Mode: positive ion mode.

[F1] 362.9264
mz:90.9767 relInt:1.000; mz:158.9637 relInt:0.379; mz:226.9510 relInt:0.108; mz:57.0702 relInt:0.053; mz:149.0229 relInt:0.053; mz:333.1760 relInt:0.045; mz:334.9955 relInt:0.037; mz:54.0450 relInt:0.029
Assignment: Probably not a sample metabolite as such: salt cluster ion, C5H5O10Na6+. Confidence 0.94. RT 514 s.

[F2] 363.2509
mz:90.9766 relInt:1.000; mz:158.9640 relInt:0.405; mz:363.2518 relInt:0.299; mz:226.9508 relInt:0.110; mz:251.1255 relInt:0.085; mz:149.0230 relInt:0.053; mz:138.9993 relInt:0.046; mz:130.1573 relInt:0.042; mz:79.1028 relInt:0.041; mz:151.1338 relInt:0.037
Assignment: Ion formula C20H36NaO4+; adduct and structure open. Much of the strong signal is not assigned to this ion. RT 521 s.

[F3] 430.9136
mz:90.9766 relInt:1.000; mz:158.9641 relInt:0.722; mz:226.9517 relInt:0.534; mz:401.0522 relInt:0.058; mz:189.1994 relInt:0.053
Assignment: Probably not a sample metabolite as such: salt cluster ion, C6H6O12Na7+. Confidence 0.84. RT 513 s.

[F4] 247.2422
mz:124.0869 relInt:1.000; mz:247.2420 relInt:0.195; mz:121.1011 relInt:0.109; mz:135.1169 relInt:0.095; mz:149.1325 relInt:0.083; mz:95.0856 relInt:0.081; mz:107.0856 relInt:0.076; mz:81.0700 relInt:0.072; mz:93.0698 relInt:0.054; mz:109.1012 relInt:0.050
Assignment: Ion formula C18H31+; adduct and structure open. Much of the strong signal is not assigned to this ion. RT 504 s.

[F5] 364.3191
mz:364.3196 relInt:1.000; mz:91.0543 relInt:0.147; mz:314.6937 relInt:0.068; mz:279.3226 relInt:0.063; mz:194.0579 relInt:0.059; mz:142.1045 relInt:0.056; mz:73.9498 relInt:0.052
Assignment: Ion formula C21H43NNaO2+; adduct and structure open. This ion alone may not settle the call. RT 503 s.

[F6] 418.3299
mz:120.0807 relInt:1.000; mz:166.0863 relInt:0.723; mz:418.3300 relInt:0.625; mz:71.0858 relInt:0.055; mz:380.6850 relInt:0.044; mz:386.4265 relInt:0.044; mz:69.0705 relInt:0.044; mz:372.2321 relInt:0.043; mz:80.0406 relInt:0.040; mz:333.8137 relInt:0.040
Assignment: Low-mass fragments fit 166.0863 C9H12NO2+, 120.0807 C8H10N+, 71.0858 C5H11+. Often a marker: 120.0807 (phenylalanine immonium); isomers are possible. RT 503 s.

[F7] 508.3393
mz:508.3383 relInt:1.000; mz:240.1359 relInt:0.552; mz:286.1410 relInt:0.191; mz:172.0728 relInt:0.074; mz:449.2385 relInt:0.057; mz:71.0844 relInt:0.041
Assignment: Tentative formulas, best first: C25H51NO7P+, score 0.18. RT 518 s.

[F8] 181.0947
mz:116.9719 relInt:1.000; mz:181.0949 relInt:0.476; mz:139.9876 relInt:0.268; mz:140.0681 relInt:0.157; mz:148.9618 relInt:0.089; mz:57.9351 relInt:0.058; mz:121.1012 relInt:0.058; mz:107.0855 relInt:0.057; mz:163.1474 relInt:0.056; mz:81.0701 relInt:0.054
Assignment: Ion formula probably C7H14N2NaO2+. This spectrum alone may not be enough to confirm it. Much of the strong signal is not assigned to this ion. RT 488 s.

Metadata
Source given for the study: environmental samples
Instrument: Q Exactive
Method: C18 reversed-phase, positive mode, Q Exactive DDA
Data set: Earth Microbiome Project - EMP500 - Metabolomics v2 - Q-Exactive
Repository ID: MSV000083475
